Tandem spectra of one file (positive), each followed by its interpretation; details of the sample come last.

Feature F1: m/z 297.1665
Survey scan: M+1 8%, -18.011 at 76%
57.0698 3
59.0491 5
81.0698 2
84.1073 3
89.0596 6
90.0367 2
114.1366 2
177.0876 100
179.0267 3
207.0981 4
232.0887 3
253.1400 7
Low-mass fragments fit 89.0596 C4H9O2+, 59.0491 C3H7O+. Ranked ion formulas (unconfirmed): C14H26NaO5+ (74% of fragment height). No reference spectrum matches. Retention time: 175 s. CE 30.

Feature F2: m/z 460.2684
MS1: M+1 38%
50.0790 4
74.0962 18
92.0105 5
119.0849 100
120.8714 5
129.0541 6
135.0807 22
Low-mass fragments fit 129.0541 C6H9O3+, 119.0849 C9H11+, 74.0962 C4H12N+. No confident formula. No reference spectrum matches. Retention time: 181 s. CE 30.

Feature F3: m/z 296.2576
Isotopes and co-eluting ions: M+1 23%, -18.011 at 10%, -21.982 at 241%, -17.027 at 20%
57.0699 23 C4H9+
59.0491 52 C3H7O+
67.0542 38 C5H7+
69.0698 23 C5H9+
81.0698 69 C6H9+
92.0100 24
93.0695 40 C7H9+
95.0853 59 C7H11+
107.0851 27 C8H11+ (C10H23NO2 lost)
109.1011 37 C8H13+ (C10H21NO2 lost)
121.1006 40 C9H13+ (C9H21NO2 lost)
123.1166 23 C9H15+ (C9H19NO2 lost)
135.1167 27 C10H15+ (C8H19NO2 lost)
223.1617 20
243.2116 20
261.2205 29 C18H29O+ (H2O + NH3 lost)
279.2310 100 C18H31O2+ (NH3 lost)
291.8304 19
Ion C18H34NO2+, likely [M+NH4]+ of C18H30O2; structure open. Estimated probability 0.78. Retention time: 181 s. CE 30.

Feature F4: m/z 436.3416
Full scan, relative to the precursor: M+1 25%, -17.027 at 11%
57.0699 10 C4H9+
71.0853 15 C5H11+
149.0229 100 C8H5O3+
167.0335 17 C8H7O4+
Ion C26H46NO4+, likely [M+NH4]+ of C26H42O4; structure open. Estimated probability 0.93. Retention time: 183 s. CE 30.
Ranked candidates for C26H42O4 [M+NH4]+: Dinonyl phthalate, CCCCCCCCCOC(=O)c1ccccc1C(=O)OCCCCCCCCC, p=11%; Octyl decyl phthalate, CCCCCCCCCCOC(=O)c1ccccc1C(=O)OCCCCCCCC, p=5%; 1-O-heptyl 2-O-undecyl benzene-1,2-dicarboxylate, CCCCCCCCCCCOC(=O)c1ccccc1C(=O)OCCCCCCC, p=4%; bis(2-ethylheptyl) benzene-1,2-dicarboxylate, CCCCCC(CC)COC(=O)c1ccccc1C(=O)OCC(CC)CCCCC, p=3%; none of these, p=77%

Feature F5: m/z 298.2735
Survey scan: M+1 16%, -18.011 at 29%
55.0545 29 C4H7+
57.0699 76 C4H9+
66.8832 27
69.0698 55 C5H9+
71.0852 74 C5H11+
81.0695 71 C6H9+
83.0853 57 C6H11+
92.0104 100
95.0853 70 C7H11+
97.1010 98 C7H13+
109.1010 49 C8H13+ (C10H23NO2 lost)
111.1166 56 C8H15+ (C10H21NO2 lost)
123.1160 31 C9H15+ (C9H21NO2 lost)
141.1275 37 C9H17O+ (C9H19NO lost)
155.1424 48 C10H19O+ (C8H17NO lost)
161.1319 51 C12H17+ (C6H19NO2 lost)
245.2260 64 C18H29+ (2 H2O + NH3 lost)
274.9555 32
The ion is C18H36NO2+. Estimated probability 1.00. Retention time: 187 s. CE 30.

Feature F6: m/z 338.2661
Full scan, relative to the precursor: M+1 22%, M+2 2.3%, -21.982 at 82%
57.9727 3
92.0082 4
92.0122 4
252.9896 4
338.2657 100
The ion is C18H37NNaO3+. Another ion of the same compound would help confirm this. Retention time: 192 s. CE 30.

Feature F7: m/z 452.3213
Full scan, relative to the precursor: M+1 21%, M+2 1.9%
57.0699 15 C4H9+
89.0591 100 C4H9O2+
101.0960 18 C6H13O+
107.0700 30 C4H11O3+
111.0440 18 C6H7O2+
145.1216 61 C8H17O2+
154.1001 13
155.0697 75 C8H11O3+
163.1324 94 C8H19O3+
173.0811 20 C8H13O4+
214.9351 13
217.1073 16 C10H17O5+
255.1600 15
260.9182 20
317.1950 29
400.2666 17
[M+NH4]+ of C22H42O8; best candidate, uncertain: Bis[2-(2-butoxyethoxy)ethyl] hexandioate, CCCCOCCOCCOC(=O)CCCCC(=O)OCCOCCOCCCC. Estimated probability 0.69. Retention time: 193 s. CE 30.
Ranked candidates for C22H42O8 [M+NH4]+: Bis[2-(2-butoxyethoxy)ethyl] hexandioate, CCCCOCCOCCOC(=O)CCCCC(=O)OCCOCCOCCCC, p=69%; bis[2-(2-butoxyethoxy)ethyl] 2-propylpropanedioate, CCCCOCCOCCOC(=O)C(CCC)C(=O)OCCOCCOCCCC, p=3%; none of these, p=28%

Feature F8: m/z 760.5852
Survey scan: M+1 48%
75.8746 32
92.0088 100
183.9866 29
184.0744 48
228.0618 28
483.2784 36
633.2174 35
Tentative composition C42H83NO8P+. Some main peaks are unassigned, so the spectrum may be mixed. Retention time: 195 s. CE 30.

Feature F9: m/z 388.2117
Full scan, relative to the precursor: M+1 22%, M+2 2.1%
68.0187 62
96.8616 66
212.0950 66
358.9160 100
Tentative composition C22H30NO5+. A better scan would help confirm this. Some main peaks are unassigned, so the spectrum may be mixed. Retention time: 204 s. CE 30.

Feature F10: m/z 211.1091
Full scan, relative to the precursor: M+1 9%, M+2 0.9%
57.0699 2
98.9841 100 H4O4P+ (C8H16 lost)
116.9943 2
[M+H]+ of C8H19O4P; best candidate, uncertain: Di-n-butyl phosphate, CCCCOP(=O)(O)OCCCC. Estimated probability 0.62. Retention time: 227 s. CE 30.
Ranked candidates for C8H19O4P [M+H]+: Di-n-butyl phosphate, CCCCOP(=O)(O)OCCCC, p=62%; bis(2-methylpropyl) hydrogen phosphate, CC(C)COP(=O)(O)OCC(C)C, p=5%; none of these, p=33%

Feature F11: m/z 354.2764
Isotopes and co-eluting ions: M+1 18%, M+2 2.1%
88.1118 100 C5H14N+
Tentative composition C19H41KNO2+. Another ion of the same compound would help confirm this. Estimated probability 0.88. Retention time: 229 s. CE 30.

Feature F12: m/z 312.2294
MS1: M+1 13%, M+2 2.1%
98.9841 100 H4O4P+
155.0462 22 C4H12O4P+ (C10H23N lost)
211.1093 11 C8H20O4P+ (C6H15N lost)
267.1707 4
Ion C14H35NO4P+, likely [M+NH4]+ of C14H31O4P; structure open. Estimated probability 0.72. Retention time: 231 s. CE 30.
Ranked candidates for C14H31O4P [M+NH4]+: dibutyl hexyl phosphate, CCCCCCOP(=O)(OCCCC)OCCCC, p=11%; butyl ethyl octyl phosphate, CCCCCCCCOP(=O)(OCC)OCCCC, p=4%; none of these, p=85%

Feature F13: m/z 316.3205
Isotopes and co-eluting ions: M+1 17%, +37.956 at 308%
67.9486 3
88.0753 7 C4H10NO+
92.0066 3
102.0911 5 C5H12NO+
106.0860 15 C4H12NO2+
110.8986 3
149.1147 3
316.3202 100 C19H42NO2+ precursor
Tentative composition C19H42NO2+. Estimated probability 0.85. Retention time: 233 s. CE 30.
Ranked candidates: 2-[2-hydroxyethyl(pentadecyl)amino]ethanol, CCCCCCCCCCCCCCCN(CCO)CCO as [M+H]+, p=45%; FA 19:0, CCCCCCCCCCCCCCCCCCC(=O)O as [M+NH4]+, p=12%; Methyl stearate, CCCCCCCCCCCCCCCCCC(=O)OC as [M+NH4]+, p=6%; none of these, p=37%

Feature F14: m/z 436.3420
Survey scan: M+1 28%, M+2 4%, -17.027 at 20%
57.0702 6 C4H9+
71.0855 14 C5H11+
102.9646 5
149.0233 100 C8H5O3+
167.0332 15 C8H7O4+
191.0422 5
385.0505 5
Ion C26H46NO4+, likely [M+NH4]+ of C26H42O4; structure open. Estimated probability 0.93. Retention time: 260 s. CE 30.
Ranked candidates for C26H42O4 [M+NH4]+: Dinonyl phthalate, CCCCCCCCCOC(=O)c1ccccc1C(=O)OCCCCCCCCC, p=11%; Octyl decyl phthalate, CCCCCCCCCCOC(=O)c1ccccc1C(=O)OCCCCCCCC, p=5%; 1-O-heptyl 2-O-undecyl benzene-1,2-dicarboxylate, CCCCCCCCCCCOC(=O)c1ccccc1C(=O)OCCCCCCC, p=4%; bis(2-ethylheptyl) benzene-1,2-dicarboxylate, CCCCCC(CC)COC(=O)c1ccccc1C(=O)OCC(CC)CCCCC, p=3%; none of these, p=77%

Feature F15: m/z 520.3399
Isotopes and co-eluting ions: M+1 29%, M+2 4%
72.0811 2
86.0959 9 C5H12N+
94.0773 3
108.8691 3
124.9993 3
129.8371 3
180.1382 3
180.1535 3
184.0729 100 C5H15NO4P+
Likely the lipid LPC 18:2 (C26H50NO7P, [M+H]+). Estimated probability 0.83. Retention time: 297 s. CE 30.

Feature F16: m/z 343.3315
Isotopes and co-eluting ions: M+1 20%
69.0700 36 C5H9+
71.0852 34 C5H11+
81.0693 55 C6H9+
95.0853 58 C7H11+
97.1007 42 C7H13+
109.1007 30 C8H13+
128.0514 30
135.1184 26
147.1165 30 C11H15+ (C9H28N2O2 lost)
149.1328 31 C11H17+ (C9H26N2O2 lost)
172.1329 30 C9H18NO2+ (C11H25N lost)
245.2261 82
252.0227 35
263.2362 100
280.2625 59 C18H34NO+ (C2H9NO lost)
Tentative composition C20H43N2O2+. A better scan would help confirm this. Estimated probability 0.75. Retention time: 306 s. CE 30.

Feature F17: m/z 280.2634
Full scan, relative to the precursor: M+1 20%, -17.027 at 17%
57.0699 42 C4H9+
67.0542 31 C5H7+
69.0696 48 C5H9+
81.0697 100 C6H9+ (C12H25NO lost)
83.0852 64 C6H11+ (C12H23NO lost)
95.0853 82 C7H11+ (C11H23NO lost)
97.1011 43 C7H13+ (C11H21NO lost)
107.0855 28 C8H11+ (C10H23NO lost)
109.1011 84 C8H13+ (C10H21NO lost)
119.0850 26 C9H11+ (C9H23NO lost)
123.1167 34 C9H15+ (C9H19NO lost)
133.1012 27 C10H13+ (C8H21NO lost)
149.0238 35
150.0264 45
161.1325 30
245.2259 63 C18H29+ (H2O + NH3 lost)
263.2375 55
280.2637 50 C18H34NO+ precursor
Tentatively the lipid FA 18:2 amide (C18H33NO, [M+H]+). Estimated probability 0.51. Retention time: 308 s. CE 30.

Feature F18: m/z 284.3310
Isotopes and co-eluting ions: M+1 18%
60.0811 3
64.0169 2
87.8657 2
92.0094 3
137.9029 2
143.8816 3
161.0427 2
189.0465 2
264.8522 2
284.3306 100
Tentative composition C19H42N+. Retention time: 310 s. CE 30.

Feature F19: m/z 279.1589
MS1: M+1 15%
57.0699 5 C4H9+
71.0855 6 C5H11+
80.9475 4
149.0230 100 C8H5O3+ (C8H18O lost)
167.0346 2
195.0808 2
223.0742 3
[M+H]+ of C16H22O4; best candidate, uncertain: MEHP, CCCCC(CC)COC(=O)c1ccccc1C(=O)O. Estimated probability 0.65. Retention time: 385 s. CE 30.
Ranked candidates for C16H22O4 [M+H]+: MEHP, CCCCC(CC)COC(=O)c1ccccc1C(=O)O, p=65%; Octyl hydrogen phthalate, CCCCCCCCOC(=O)c1ccccc1C(=O)O, p=4%; none of these, p=31%

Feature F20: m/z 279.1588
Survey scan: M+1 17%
57.0699 7 C4H9+
71.0855 3
80.9473 10
92.0116 2
149.0229 100 C8H5O3+ (C8H18O lost)
167.0338 3
223.0755 4
251.0682 2
266.2645 2
Ion C16H23O4+, likely [M+H]+ of C16H22O4; structure open. Likely class: Benzene and substituted derivatives. Estimated probability 0.97. Retention time: 428 s. CE 30.
Ranked candidates for C16H22O4 [M+H]+: Dibutyl phthalate, CCCCOC(=O)c1ccccc1C(=O)OCCCC, p=30%; Diisobutyl phthalate, CC(C)COC(=O)c1ccccc1C(=O)OCC(C)C, p=17%; none of these, p=53%

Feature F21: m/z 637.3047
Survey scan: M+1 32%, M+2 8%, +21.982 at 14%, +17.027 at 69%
57.0701 20 C4H9+
67.9928 4
74.9314 4
83.0493 11 C5H7O+
88.8900 4
92.0091 5
103.0619 4
147.1170 15 C11H15+
239.0464 13 C11H12O4P+
282.6979 5
337.0219 49 C11H15O8P2+
393.0851 39 C15H23O8P2+
413.0553 8 C17H19O8P2+
469.1168 14 C21H27O8P2+ (C12H24 lost)
520.7920 5
525.1775 60 C25H35O8P2+ (C8H16 lost)
581.2405 100 C29H43O8P2+ (C4H8 lost)
637.3029 10 C33H51O8P2+ precursor
[M+H]+ of C33H50O8P2; best candidate, uncertain: CC(C)(C)c1ccc(OP2(=O)OCC3(CO2)COP(=O)(Oc2ccc(C(C)(C)C)cc2C(C)(C)C)OC3)c(C(C)(C)C)c1. Estimated probability 0.65. Retention time: 461 s. CE 30.
Ranked candidates for C33H50O8P2 [M+H]+: CC(C)(C)c1ccc(OP2(=O)OCC3(CO2)COP(=O)(Oc2ccc(C(C)(C)C)cc2C(C)(C)C)OC3)c(C(C)(C)C)c1, p=65%; none of these, p=35%

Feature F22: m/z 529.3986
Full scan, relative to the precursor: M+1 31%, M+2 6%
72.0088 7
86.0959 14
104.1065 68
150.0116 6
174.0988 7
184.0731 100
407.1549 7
Low-mass fragments fit 104.1065 C5H14NO+, 86.0959 C5H12N+. Commonly read as 104.1065 (choline), though other structures fit. Ranked ion formulas (unconfirmed): C32H53N2O4+ (68% of fragment height). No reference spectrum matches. Retention time: 463 s. CE 30.

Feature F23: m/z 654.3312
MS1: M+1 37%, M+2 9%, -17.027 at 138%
57.0699 12 C4H9+
83.0487 6 C5H7O+
92.0112 5
143.8682 5
147.1169 9 C11H15+
337.0223 37 C11H15O8P2+
355.8760 5
393.0852 22 C15H23O8P2+
469.1177 6 C21H27O8P2+ (C12H27N lost)
525.1777 52 C25H35O8P2+ (C8H19N lost)
536.6556 5
581.2409 100 C29H43O8P2+ (C4H11N lost)
637.3005 32
[M+NH4]+ of C33H50O8P2; best candidate, uncertain: CC(C)(C)c1ccc(OP2(=O)OCC3(CO2)COP(=O)(Oc2ccc(C(C)(C)C)cc2C(C)(C)C)OC3)c(C(C)(C)C)c1. Estimated probability 0.65. Retention time: 463 s. CE 30.
Ranked candidates for C33H50O8P2 [M+NH4]+: CC(C)(C)c1ccc(OP2(=O)OCC3(CO2)COP(=O)(Oc2ccc(C(C)(C)C)cc2C(C)(C)C)OC3)c(C(C)(C)C)c1, p=65%; none of these, p=35%

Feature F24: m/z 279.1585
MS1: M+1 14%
57.0699 5 C4H9+
71.0855 3
80.9475 9
149.0230 100 C8H5O3+ (C8H18O lost)
167.0328 4 C8H7O4+ (C8H16 lost)
195.0799 3
223.0743 5
251.0681 2
272.2209 3
Ion C16H23O4+, likely [M+H]+ of C16H22O4; structure open. Likely class: Benzene and substituted derivatives. Estimated probability 0.97. Retention time: 463 s. CE 30.
Ranked candidates for C16H22O4 [M+H]+: Dibutyl phthalate, CCCCOC(=O)c1ccccc1C(=O)OCCCC, p=30%; Diisobutyl phthalate, CC(C)COC(=O)c1ccccc1C(=O)OCC(C)C, p=17%; none of these, p=53%

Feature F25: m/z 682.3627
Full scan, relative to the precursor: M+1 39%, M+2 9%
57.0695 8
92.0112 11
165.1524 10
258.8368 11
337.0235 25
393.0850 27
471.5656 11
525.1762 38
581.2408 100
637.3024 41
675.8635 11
Neutral losses: C2H7N to 637.3024. Low-mass fragments fit 57.0695 C4H9+. No confident formula. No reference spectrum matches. Retention time: 471 s. CE 30.

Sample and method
Organism: Mus musculus
Acquired on: Thermo Q Exactive Orbitrap
Treatment: odd-chain fatty acid mix (FA 15:0, FA 17:0)
Genotype: wild type
Strain: 3T3-L1
Material: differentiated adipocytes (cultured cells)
Time: 96 h
Dose: 100 uM
Project: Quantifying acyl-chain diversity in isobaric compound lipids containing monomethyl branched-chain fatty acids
